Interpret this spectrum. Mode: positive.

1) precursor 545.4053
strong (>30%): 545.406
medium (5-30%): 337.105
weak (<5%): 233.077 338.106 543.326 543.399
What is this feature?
Ion formula probably C28H58NaO8+. Another ion of the same compound would help confirm this. Retention 489 s.

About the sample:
Source: Homo sapiens
Acquired on: maXis
Preparation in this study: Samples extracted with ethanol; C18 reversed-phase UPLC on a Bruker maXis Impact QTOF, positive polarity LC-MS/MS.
Clinical group: healthy late preterm infant
Method: C18 RP-UPLC maXis Impact positive mode
Material: skin swab
